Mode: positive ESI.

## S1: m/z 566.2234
high (50-100%): 203.0700 [C12H11O3+], 366.1025 [C13H20NO11+]
mid (10-50%): 105.0336 [C7H5O+], 175.0388 [C10H7O3+], 177.0542 [C10H9O3+], 224.1063 [C15H14NO+], 225.1122, 242.1190, 245.0815 [C14H13O4+]
low (0-10%): 145.0287 [C9H5O2+], 178.0582, 182.0797, 187.0396, 204.0738, 207.0578, 243.1187, 246.0866, 263.0910, 313.0690, 367.1024 [C17H19O9+], 433.1148, 564.2044
Ion formula probably C27H36NO12+. tR 2.4 min.

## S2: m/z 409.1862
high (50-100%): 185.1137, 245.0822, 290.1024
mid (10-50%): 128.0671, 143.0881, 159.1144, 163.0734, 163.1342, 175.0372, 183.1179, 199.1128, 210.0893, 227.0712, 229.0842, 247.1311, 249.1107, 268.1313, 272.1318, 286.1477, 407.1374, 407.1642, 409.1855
Ion formula probably C21H29O8+. This scan alone may not settle the call. tR 2.4 min.

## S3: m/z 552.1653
high (50-100%): 203.0704 [C12H11O3+], 224.1072, 242.1175
mid (10-50%): 105.0325 [C7H5O+], 225.1101, 243.1213, 423.1219 [C19H23N2O7S+], 552.1655 [C24H30N3O10S+ precursor]
low (0-10%): 106.0359, 175.0380 [C10H7O3+], 177.0534 [C10H9O3+], 179.0475, 187.0383, 200.0721, 204.0732, 207.0600 [C6H11N2O6+], 229.0880, 233.0600, 245.0811 [C14H13O4+], 303.0484, 424.1223, 477.1247
C24H30N3O10S+; most likely C24H29N3O10S as [M+H]+. No structure assigned. tR 2.6 min.
Structure candidates for C24H29N3O10S [M+H]+, most likely first: CC1(C)Oc2ccc3ccc(=O)oc3c2C(SCC(NC(=O)CCC(N)C(=O)O)C(=O)NCC(=O)O)C1O (in silico): 12% | other: 88%

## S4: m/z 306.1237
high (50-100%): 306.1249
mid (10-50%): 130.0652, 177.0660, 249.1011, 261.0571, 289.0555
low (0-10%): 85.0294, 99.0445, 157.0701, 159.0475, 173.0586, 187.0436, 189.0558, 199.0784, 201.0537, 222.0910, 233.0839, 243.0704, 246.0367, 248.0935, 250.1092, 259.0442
Fragments with one fitting formula: 130.0652 C9H8N+, 99.0445 C5H7O2+. Commonly read as 130.0652 (indole methylene), though other structures fit. tR 2.6 min.

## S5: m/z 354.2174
high (50-100%): 162.0906 [C10H12NO+], 354.2177 [C21H28N3O2+ precursor]
mid (10-50%): 105.0326 [C7H5O+]
low (0-10%): 86.0936, 106.0368, 129.1418, 161.1075, 163.0942, 167.0726, 176.1070 [C11H14NO+], 229.0887, 286.0657, 336.2042
[M+H]+ of C21H27N3O2; best candidate, uncertain: N-[4-(3-benzamidopropylamino)butyl]benzamide, O=C(NCCCCNCCCNC(=O)c1ccccc1)c1ccccc1. tR 2.6 min.
Structure candidates for C21H27N3O2 [M+H]+, most likely first: N-[4-(3-benzamidopropylamino)butyl]benzamide, O=C(NCCCCNCCCNC(=O)c1ccccc1)c1ccccc1: 70% | other: 30%

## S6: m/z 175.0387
high (50-100%): 119.0492 [C8H7O+ (C2O2 lost)], 145.0283 [C9H5O2+ (CH2O lost)], 147.0434 [C9H7O2+ (CO lost)], 175.0386 [C10H7O3+ precursor]
mid (10-50%): 91.0540 [C7H7+ (C3O3 lost)], 117.0336 [C8H5O+ (C2H2O2 lost)], 132.0184, 149.0588
low (0-10%): 89.0426, 104.0547, 119.0838, 120.0489, 129.0377, 130.0428, 131.0853, 134.0347, 139.8227, 150.0260, 157.0410, 158.0375, 158.0597, 159.1161
Ion formula C10H7O3+; adduct and structure open. This scan alone may not settle the call. tR 2.8 min.

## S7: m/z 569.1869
high (50-100%): 245.0812 [C14H13O4+]
mid (10-50%): 246.0858, 407.1318 [C20H23O9+]
low (0-10%): 85.0293, 145.0518, 147.0422, 167.0679, 175.0392 [C10H7O3+], 176.0414, 177.0535, 189.0539, 191.0342 [C10H7O4+], 203.0346, 207.0684, 217.0873, 241.0455, 247.0847, 258.0758, 302.0639, 312.1272, 327.1588, 408.1324
C26H33O14+; most likely C26H32O14 as [M+H]+. No structure assigned. tR 2.8 min.

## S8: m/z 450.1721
high (50-100%): 288.1203 [C14H19NNaO4+], 450.1730 [C20H29NNaO9+ precursor]
mid (10-50%): 113.0208 [C3H6NaO3+], 273.0627, 288.0864
low (0-10%): 170.0944, 181.0988, 202.0853 [C12H12NO2+], 206.0800 [C11H12NO3+], 227.0601, 255.0511, 256.1293 [C14H19NNaO2+], 272.1290, 273.1340, 274.1446, 286.1435 [C17H20NO3+], 289.0902, 289.1260, 290.1330, 292.1531 [C16H22NO4+], 448.1996, 448.2285
C20H29NNaO9+; most likely C20H29NO9 as [M+Na]+. No structure assigned. This scan alone may not settle the call. tR 2.9 min.

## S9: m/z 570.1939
high (50-100%): 570.1944 [C27H33NNaO11+ precursor]
mid (10-50%): 508.1927 [C26H31NNaO8+ (CH2O3 lost)]
low (0-10%): 105.0326 [C7H5O+], 120.0808 [C8H10N+], 175.0383 [C10H7O3+], 204.1063, 207.0641 [C11H11O4+], 224.1083, 242.1185, 244.1360, 285.0965 [C13H17O7+], 302.1741 [C18H24NO3+], 327.1611, 345.2424, 347.0930 [C12H20NaO10+], 426.1574, 468.1595, 509.1991, 510.1765 [C27H28NO9+ (H5NaO2 lost)], 552.1810 [C27H31NNaO10+ (H2O lost)], 567.1981, 568.1832
Ion formula probably C27H33NNaO11+. This scan alone may not settle the call. tR 3.0 min.

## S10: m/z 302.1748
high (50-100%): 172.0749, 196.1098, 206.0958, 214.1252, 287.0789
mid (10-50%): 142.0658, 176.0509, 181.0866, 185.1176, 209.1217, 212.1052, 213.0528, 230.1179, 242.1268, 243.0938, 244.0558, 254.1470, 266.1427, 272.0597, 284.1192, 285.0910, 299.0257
Ion formula C18H24NO3+; adduct and structure open. tR 3.0 min.

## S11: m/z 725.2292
high (50-100%): 273.0753 [C15H13O5+]
mid (10-50%): 85.0276 [C4H5O2+], 111.0445 [C6H7O2+], 127.0388 [C6H7O3+], 145.0486 [C6H9O4+], 147.0646 [C6H11O4+], 153.0158, 153.0523, 163.0661, 175.0367, 177.0545 [C10H9O3+], 189.0577, 192.0653, 207.0639 [C11H11O4+], 237.0757 [C12H13O5+], 271.0782, 274.0810, 297.1502, 353.1003 [C20H17O6+], 391.1192, 500.1486, 701.2225
[M+H]+ of C33H40O18; probably Melitidin, CC1OC(OC2C(Oc3cc(O)c4c(c3)OC(c3ccc(O)cc3)CC4=O)OC(COC(=O)CC(C)(O)CC(=O)O)C(O)C2O)C(O)C(O)C1O or a near isomer. tR 3.1 min.
Structure candidates for C33H40O18 [M+H]+, most likely first: Melitidin, CC1OC(OC2C(Oc3cc(O)c4c(c3)OC(c3ccc(O)cc3)CC4=O)OC(COC(=O)CC(C)(O)CC(=O)O)C(O)C2O)C(O)C(O)C1O: 42% | CC1OC(OC2C(Oc3cc(O)c4c(c3)OC(c3ccc(O)cc3)CC4=O)OC(CO)C(OC(=O)CC(C)(O)CC(=O)O)C2O)C(O)C(O)C1O: 4% | CC1OC(OC2C(O)C(Oc3cc(O)c4c(c3)OC(c3ccc(O)cc3)CC4=O)OC(CO)C2OC(=O)CC(C)(O)CC(=O)O)C(O)C(O)C1O: 4% | other: 50%

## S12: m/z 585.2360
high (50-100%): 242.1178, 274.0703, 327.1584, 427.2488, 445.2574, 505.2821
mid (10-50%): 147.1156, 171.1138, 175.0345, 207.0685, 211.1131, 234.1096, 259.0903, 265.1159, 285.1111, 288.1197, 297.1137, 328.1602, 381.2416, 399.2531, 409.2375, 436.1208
Unknown. tR 3.2 min.

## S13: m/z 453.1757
high (50-100%): 187.1114 [C13H15O+], 205.1221 [C13H17O2+], 229.0863 [C14H13O3+]
mid (10-50%): 127.0361, 149.0230 [C8H5O3+], 159.0813, 187.0738, 188.1147, 189.1263 [C13H17O+], 192.0602, 202.1200, 203.0706 [C12H11O3+], 206.1257, 271.1357, 273.0608 [C11H13O8+], 274.0668 [C11H14O8+•], 288.0876, 289.0897 [C12H17O8+], 315.1347, 409.2022
low (0-10%): 204.0676, 289.1337
Ion formula probably C22H29O10+. tR 3.2 min.

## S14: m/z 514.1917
high (50-100%): 266.1385 [C14H20NO4+]
mid (10-50%): 148.1108 [C10H14N+], 160.1121 [C11H14N+], 192.1380 [C12H18NO+], 206.1168 [C12H16NO2+], 220.1322 [C13H18NO2+], 267.1413
low (0-10%): 133.0905, 134.0956, 162.1275, 165.1148, 177.0532, 178.1224 [C11H16NO+], 193.1423, 221.1366, 237.0741 [C12H13O5+], 248.1286 [C14H18NO3+], 259.0600, 259.0959 [C15H15O4+], 268.1435, 281.0772, 284.0878
Ion formula probably C23H32NO12+. This ion alone may not settle the call. tR 3.2 min.

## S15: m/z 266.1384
high (50-100%): 192.1378 [C12H18NO+ (C2H2O3 lost)], 220.1330 [C13H18NO2+ (CH2O2 lost)], 266.1373 [C14H20NO4+ precursor]
mid (10-50%): 132.0818, 148.1109 [C10H14N+], 160.1118 [C11H14N+], 193.1483, 206.1181 [C12H16NO2+ (C2H4O2 lost)], 248.1232
low (0-10%): 91.0541 [C7H7+], 122.0961 [C8H12N+], 134.0601 [C8H8NO+], 161.1145, 165.1132, 178.1225 [C11H16NO+ (C3H4O3 lost)], 183.0810 [C13H11O+ (CH9NO3 lost)], 195.0836, 206.0891, 221.1348, 233.1185, 237.0775, 249.1292
Ion formula C14H20NO4+; adduct and structure open. This scan alone may not settle the call. tR 3.3 min.

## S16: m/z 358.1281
high (50-100%): 282.0757 [C16H12NO4+ (C3H8O2 lost)]
mid (10-50%): 267.0522 [C15H9NO4+•], 283.0799
low (0-10%): 211.0628, 239.0591, 254.0804 [C15H12NO3+], 284.0791, 340.1192, 358.1300
C19H20NO6+; most likely C19H19NO6 as [M+H]+. No structure assigned. tR 3.3 min.

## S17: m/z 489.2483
high (50-100%): 259.0959 [C15H15O4+]
mid (10-50%): 177.0564, 229.0858 [C14H13O3+], 260.0972, 487.2130
low (0-10%): 85.0293, 95.0484 [C6H7O+], 121.0681, 135.0418, 145.0306, 161.1306, 174.0953, 195.0639 [C10H11O4+], 199.1131, 203.1794 [C15H23+], 213.0941, 217.0942, 221.1224, 229.0497 [C13H9O4+], 239.1034, 243.0891, 249.1236
Ion formula probably C27H37O8+. This scan alone may not settle the call. tR 3.4 min.

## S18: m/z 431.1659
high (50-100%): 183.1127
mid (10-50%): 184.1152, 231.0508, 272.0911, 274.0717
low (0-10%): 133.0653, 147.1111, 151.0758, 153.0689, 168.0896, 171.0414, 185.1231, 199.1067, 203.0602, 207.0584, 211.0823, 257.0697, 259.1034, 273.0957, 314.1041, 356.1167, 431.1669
Ion formula probably C21H28NaO8+. This ion alone may not settle the call. tR 3.4 min.

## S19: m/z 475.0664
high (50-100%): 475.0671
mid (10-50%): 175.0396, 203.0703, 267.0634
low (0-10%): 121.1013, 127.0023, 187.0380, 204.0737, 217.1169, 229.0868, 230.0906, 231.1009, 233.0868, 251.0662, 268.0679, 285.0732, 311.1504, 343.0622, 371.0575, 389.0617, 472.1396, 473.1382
Fragments with one fitting formula: 127.0023 C5H3O4+, 121.1013 C9H13+. tR 3.4 min.

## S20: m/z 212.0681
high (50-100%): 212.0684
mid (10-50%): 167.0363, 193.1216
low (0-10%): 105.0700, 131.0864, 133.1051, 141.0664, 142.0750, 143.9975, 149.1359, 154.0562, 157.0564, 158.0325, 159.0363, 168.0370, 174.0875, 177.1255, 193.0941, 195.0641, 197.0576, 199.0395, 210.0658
Fragments with one fitting formula: 105.0700 C8H9+. tR 3.5 min.

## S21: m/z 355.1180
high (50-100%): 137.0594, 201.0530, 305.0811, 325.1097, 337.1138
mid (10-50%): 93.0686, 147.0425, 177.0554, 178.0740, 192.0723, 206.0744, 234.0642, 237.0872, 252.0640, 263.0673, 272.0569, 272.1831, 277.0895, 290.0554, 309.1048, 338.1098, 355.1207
Ion formula C20H19O6+; adduct and structure open. This scan alone may not settle the call. tR 3.5 min.

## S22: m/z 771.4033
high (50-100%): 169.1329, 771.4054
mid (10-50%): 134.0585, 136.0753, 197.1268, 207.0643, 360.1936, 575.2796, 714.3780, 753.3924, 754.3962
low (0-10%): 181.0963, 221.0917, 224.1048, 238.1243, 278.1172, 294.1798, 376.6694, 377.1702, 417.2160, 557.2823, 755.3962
Losses from the precursor: H2O to 753.3924. Fragments with one fitting formula: 136.0753 C8H10NO+. Commonly read as 136.0753 (tyrosine immonium), though other structures fit. tR 3.6 min.

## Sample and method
Organism or sample type: Citrus sinensis
Acquired on: maXis 4G
Preparation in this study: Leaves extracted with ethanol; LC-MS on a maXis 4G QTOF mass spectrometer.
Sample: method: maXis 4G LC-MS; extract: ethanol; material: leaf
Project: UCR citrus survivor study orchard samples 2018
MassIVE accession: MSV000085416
